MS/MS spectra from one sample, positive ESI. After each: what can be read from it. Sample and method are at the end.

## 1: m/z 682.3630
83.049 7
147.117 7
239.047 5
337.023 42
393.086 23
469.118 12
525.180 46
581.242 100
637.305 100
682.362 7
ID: Losses from the precursor: C2H7N to 637.305. By mass alone: 147.117 C11H15+, 83.049 C5H7O+. Formula: undetermined. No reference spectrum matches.

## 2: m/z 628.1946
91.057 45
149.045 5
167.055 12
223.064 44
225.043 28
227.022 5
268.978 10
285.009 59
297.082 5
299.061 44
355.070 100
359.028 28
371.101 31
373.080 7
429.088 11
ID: Likely siloxane background ion. (p = 0.95).

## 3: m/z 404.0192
286.010 12 C13H8N3OS2+
302.971 100 C13H7N2OS3+
358.013 13 C16H12N3OS3+ (loss of CH2O2)
360.029 7 C16H14N3OS3+ (loss of CO2)
404.019 39 C17H14N3O3S3+ (precursor)
ID: Ion C17H14N3O3S3+, likely [M+H]+ of C17H13N3O3S3; structure open. (p = 0.76).
Chance of each structure for C17H13N3O3S3 [M+H]+: CC1(C(=O)O)CSC(c2csc(-c3csc(-c4ccccc4O)n3)n2)=N1 (in silico) (0.15) | something else (0.85)

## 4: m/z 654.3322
83.049 7 C5H7O+
147.117 12 C11H15+
239.047 6 C11H12O4P+
337.024 39 C11H15O8P2+
393.086 20 C15H23O8P2+
469.117 14 C21H27O8P2+
525.180 45 C25H35O8P2+
581.243 100 C29H43O8P2+ (loss of C4H11N)
637.305 81 C33H51O8P2+ (loss of NH3)
ID: [M+NH4]+ of C33H50O8P2; best candidate, uncertain: CC(C)(C)c1ccc(OP2(=O)OCC3(CO2)COP(=O)(Oc2ccc(C(C)(C)C)cc2C(C)(C)C)OC3)c(C(C)(C)C)c1. (p = 0.66).
Chance of each structure for C33H50O8P2 [M+NH4]+: CC(C)(C)c1ccc(OP2(=O)OCC3(CO2)COP(=O)(Oc2ccc(C(C)(C)C)cc2C(C)(C)C)OC3)c(C(C)(C)C)c1 (0.66) | something else (0.34)

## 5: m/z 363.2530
99.117 6 C7H15+
149.023 100 C8H5O3+
167.034 4 C8H7O4+
ID: Tentatively Diheptyl phthalate, CCCCCCCOC(=O)c1ccccc1C(=O)OCCCCCCC or a related isomer (C22H34O4, [M+H]+). (p = 0.65).
Chance of each structure for C22H34O4 [M+H]+: Diisoheptyl phthalate, CC(C)CCCCOC(=O)c1ccccc1C(=O)OCCCCC(C)C (0.24) | Diheptyl phthalate, CCCCCCCOC(=O)c1ccccc1C(=O)OCCCCCCC (0.13) | bis(4-methylhexyl) benzene-1,2-dicarboxylate, CCC(C)CCCOC(=O)c1ccccc1C(=O)OCCCC(C)CC (0.08) | bis(4,4-dimethylpentyl) benzene-1,2-dicarboxylate, CC(C)(C)CCCOC(=O)c1ccccc1C(=O)OCCCC(C)(C)C (0.06) | bis(2,4-dimethylpentan-3-yl) benzene-1,2-dicarboxylate, CC(C)C(OC(=O)c1ccccc1C(=O)OC(C(C)C)C(C)C)C(C)C (0.04) | something else (0.45)

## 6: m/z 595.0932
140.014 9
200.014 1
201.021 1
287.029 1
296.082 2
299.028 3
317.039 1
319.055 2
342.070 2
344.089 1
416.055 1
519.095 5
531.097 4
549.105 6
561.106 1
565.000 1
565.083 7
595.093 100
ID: Losses from the precursor: CH2O to 565.083, H2S to 561.106. Formula: undetermined. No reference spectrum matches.

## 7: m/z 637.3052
83.049 12 C5H7O+
147.117 16 C11H15+
239.047 7 C11H12O4P+
337.023 50 C11H15O8P2+
393.086 24 C15H23O8P2+
469.117 15 C21H27O8P2+
525.180 48 C25H35O8P2+
581.242 100 C29H43O8P2+ (loss of C4H8)
637.305 32 C33H51O8P2+ (precursor)
ID: [M+H]+ of C33H50O8P2; best candidate, uncertain: CC(C)(C)c1ccc(OP2(=O)OCC3(CO2)COP(=O)(Oc2ccc(C(C)(C)C)cc2C(C)(C)C)OC3)c(C(C)(C)C)c1. Class: Organic phosphoric acids and derivatives. (p = 0.65).
Chance of each structure for C33H50O8P2 [M+H]+: CC(C)(C)c1ccc(OP2(=O)OCC3(CO2)COP(=O)(Oc2ccc(C(C)(C)C)cc2C(C)(C)C)OC3)c(C(C)(C)C)c1 (0.65) | something else (0.35)

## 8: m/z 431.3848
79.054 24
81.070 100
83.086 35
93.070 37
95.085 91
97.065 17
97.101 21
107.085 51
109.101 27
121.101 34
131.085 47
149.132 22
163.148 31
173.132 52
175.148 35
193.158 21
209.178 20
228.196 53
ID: Tentative formulas, best first: C24H51N2O4+ (score 0.69, explains 100%). Assuming C24H51N2O4+: fragments: 228.196 C13H26NO2+, 193.158 C13H21O+, 175.148 C13H19+, 173.132 C13H17+, 163.148 C12H19+, 149.132 C11H17+, 131.085 C10H11+, 121.101 C9H13+, 109.101 C8H13+, 107.085 C8H11+, 97.101 C7H13+, 97.065 C6H9O+, 95.085 C7H11+, 93.070 C7H9+, 83.086 C6H11+, 81.070 C6H9+, 79.054 C6H7+. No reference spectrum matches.

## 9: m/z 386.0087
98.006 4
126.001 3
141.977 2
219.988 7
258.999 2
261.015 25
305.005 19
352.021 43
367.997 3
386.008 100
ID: Losses from the precursor: H2S to 352.021. Formula: undetermined. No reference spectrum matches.

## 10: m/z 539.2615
111.080 3 C7H11O+
147.080 23 C10H11O+
153.091 1 C9H13O2+
165.091 1 C10H13O2+
171.102 1 C9H15O3+
211.094 2 C9H16NaO4+
357.167 1 C19H26NaO5+
375.178 20 C19H28NaO6+
521.249 1 C29H38NaO7+ (loss of H2O)
539.261 100 C29H40NaO8+ (precursor)
ID: Ion C29H40NaO8+, likely [M+Na]+ of C29H40O8; structure open. (p = 0.84).

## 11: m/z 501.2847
79.054 5 C6H7+
81.070 8 C6H9+
85.065 14 C5H9O+
91.054 5 C7H7+
93.070 8 C7H9+
107.086 5 C8H11+
109.065 8 C7H9O+
111.080 25 C7H11O+
127.075 6 C7H11O2+
129.091 6 C7H13O2+
133.101 8 C10H13+
147.080 100 C10H11O+
149.096 5 C10H13O+
153.091 21 C9H13O2+
165.091 7 C10H13O2+
171.102 28 C9H15O3+
189.112 14 C9H17O4+
335.185 7 C19H27O5+
ID: Tentatively CCCc1ccc(C2OC(C(O)CO)C3OC(c4ccc(CCOC)cc4)OC(CCC)C3O2)cc1 or a related isomer (C29H40O7, [M+H]+). Class: Benzene and substituted derivatives. (p = 0.51).
Chance of each structure for C29H40O7 [M+H]+: CCCc1ccc(C2OC(C(O)CO)C3OC(c4ccc(CCCO)cc4)OC(CCC)C3O2)cc1 (in silico) (0.09) | CCCc1ccc(C2OC(C(O)CO)C3OC(c4ccc(CCOC)cc4)OC(CCC)C3O2)cc1 (0.03) | something else (0.88)

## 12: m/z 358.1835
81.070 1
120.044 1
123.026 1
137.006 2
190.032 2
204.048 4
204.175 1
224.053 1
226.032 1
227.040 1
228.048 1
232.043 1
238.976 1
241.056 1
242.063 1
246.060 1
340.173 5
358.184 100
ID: Losses from the precursor: H2O to 340.173. Tentative formulas, best first: C15H29NNaO7+ (score 0.67, explains 66%); C21H28NO2S+ (score 0.31, explains 78%). If right, neutral C15H29NO7, [M+Na]+. Assuming C15H29NNaO7+: fragments: 340.173 C15H27NNaO6+, 242.063 C8H13NNaO6+, 232.043 C6H11NNaO7+, 228.048 C7H11NNaO6+, 204.175 C14H22N+, 204.048 C5H11NNaO6+, 190.032 C4H9NNaO6+, 120.044 C7H6NO+, 81.070 C6H9+. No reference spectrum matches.

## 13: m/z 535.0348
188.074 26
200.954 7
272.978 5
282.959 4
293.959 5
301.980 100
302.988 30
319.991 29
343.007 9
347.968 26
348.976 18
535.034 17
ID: Likely inorganic or metal-containing ion. (p = 0.80).

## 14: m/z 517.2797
111.080 11 C7H11O+
147.080 100 C10H11O+
153.091 11 C9H13O2+
165.091 4 C10H13O2+
171.101 8 C9H15O3+
ID: Ion C29H41O8+, likely [M+H]+ of C29H40O8; structure open. (p = 0.87).

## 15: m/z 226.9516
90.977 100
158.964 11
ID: Likely salt cluster ion: C3H3O6Na4+. (p = 0.97).

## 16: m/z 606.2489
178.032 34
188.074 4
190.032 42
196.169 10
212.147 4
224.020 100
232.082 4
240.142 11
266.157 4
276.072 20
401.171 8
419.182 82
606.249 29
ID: Tentative formulas, best first: C29H40N3O9S+ (score 0.10, explains 100%). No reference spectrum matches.

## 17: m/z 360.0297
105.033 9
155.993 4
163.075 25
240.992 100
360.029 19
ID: Tentative formulas, best first: C10H15N3NaO6S2+ (score 0.09, explains 100%). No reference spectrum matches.

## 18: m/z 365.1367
200.074 1
212.074 1
243.099 3 C13H16NaO3+
365.136 100 C20H22NaO5+ (precursor)
ID: Tentative composition C20H22NaO5+. (p = 0.62).

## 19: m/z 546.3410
81.070 6 C6H9+
85.065 17 C5H9O+
93.070 6 C7H9+
109.065 7 C7H9O+
111.080 23 C7H11O+
125.096 5 C8H13O+
127.075 5 C7H11O2+
129.091 6 C7H13O2+
133.101 10 C10H13+
135.080 5 C9H11O+
147.080 100 C10H11O+
149.096 6 C10H13O+
153.091 28 C9H13O2+
165.091 9 C10H13O2+
171.101 47 C9H15O3+
189.112 37 C9H17O4+
335.185 20 C19H27O5+
353.196 17 C19H29O6+
ID: Tentative composition C31H48NO7+. (p = 0.57).

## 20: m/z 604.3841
87.044 35 C4H7O2+
121.065 16 C8H9O+
163.075 12 C10H11O2+
177.127 100 C12H17O+ from *Cc1cc(C)c(O)c(C(C)(C)C)c1
207.102 59 C12H15O3+
219.138 7 C14H19O2+ from *C(=O)CCc1cc(C)c(O)c(C(C)(C)C)c1
263.164 65 C16H23O3+ from *CCOC(=O)CCc1cc(C)c(O)c(C(C)(C)C)c1
ID: Likely Cc1cc(CCC(=O)OCCOCCOCCOC(=O)CCc2cc(C)c(O)c(C(C)(C)C)c2)cc(C(C)(C)C)c1O (C34H50O8, [M+NH4]+). Class: Benzene and substituted derivatives. (p = 0.85).
Chance of each structure for C34H50O8 [M+NH4]+: Cc1cc(CCC(=O)OCCOCCOCCOC(=O)CCc2cc(C)c(O)c(C(C)(C)C)c2)cc(C(C)(C)C)c1O (0.85) | something else (0.15)

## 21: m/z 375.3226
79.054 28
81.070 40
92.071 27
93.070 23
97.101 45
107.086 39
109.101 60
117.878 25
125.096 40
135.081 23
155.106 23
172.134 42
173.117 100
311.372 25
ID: By mass alone: 125.096 C8H13O+, 109.101 C8H13+, 107.086 C8H11+, 97.101 C7H13+, 93.070 C7H9+, 92.071 C3H10NO2+, 81.070 C6H9+, 79.054 C6H7+. Tentative formulas, best first: C20H43N2O4+ (score 0.24, explains 75%). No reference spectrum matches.

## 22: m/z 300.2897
81.070 9 C6H9+
83.086 8 C6H11+
85.101 15 C6H13+
95.086 17 C7H11+
97.101 4 C7H13+
109.101 9 C8H13+
123.117 3 C9H15+
239.236 3 C16H31O+ (loss of C2H7NO)
282.279 21 C18H36NO+ (loss of H2O)
283.263 70 C18H35O2+ (loss of NH3)
300.290 100 C18H38NO2+ (precursor)
ID: Likely Palmitoylethanolamide, CCCCCCCCCCCCCCCC(=O)NCCO or a close isomer (C18H37NO2, [M+H]+). Class: Organonitrogen compounds. (p = 0.76).
Chance of each structure for C18H37NO2 [M+H]+: Palmitoylethanolamide, CCCCCCCCCCCCCCCC(=O)NCCO (0.76) | 2-aminoethyl hexadecanoate, CCCCCCCCCCCCCCCC(=O)OCCN (0.04) | something else (0.20)

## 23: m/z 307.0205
86.990 5 C3H3OS+
105.000 3 C3H5O2S+
141.978 4 C5H4NS2+
187.983 4 C6H6NO2S2+
203.027 29 C10H7N2OS+
219.988 70 C10H6NOS2+ (loss of C3H5NO2)
229.043 6 C12H9N2OS+ (loss of CH2O2S)
261.015 44 C12H9N2OS2+ (loss of CH2O2)
263.030 3 C12H11N2OS2+ (loss of CO2)
307.020 100 C13H11N2O3S2+ (precursor)
ID: [M+H]+ of C13H10N2O3S2; best candidate, uncertain: O=C(O)C1CSC(c2csc(-c3ccccc3O)n2)=N1. (p = 0.55).
Chance of each structure for C13H10N2O3S2 [M+H]+: O=C(O)C1CSC(c2csc(-c3ccccc3O)n2)=N1 (0.55) | C=COc1ccc2nc(C3=NC(C(=O)O)CS3)sc2c1 (0.06) | O=C(O)C1CSC(C=Cc2nc3ccc(O)cc3s2)=N1 (0.03) | something else (0.36)

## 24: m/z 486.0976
144.048 5 C6H10NOS+
190.032 100 C10H8NOS+
191.040 5
222.004 4 C10H8NOS2+
333.072 7 C16H17N2O2S2+
379.057 25 C20H15N2O2S2+
486.097 69 C23H24N3O3S3+ (precursor)
ID: Ion C23H24N3O3S3+, likely [M+H]+ of C23H23N3O3S3; structure open. (p = 0.74).

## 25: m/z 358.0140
112.021 2 C5H6NS+
155.993 8 C6H6NS2+
195.004 1 C8H7N2S2+
238.977 9 C9H7N2S3+
358.013 100 C16H12N3OS3+ (precursor)
ID: Tentative composition C16H12N3OS3+. (p = 0.88).
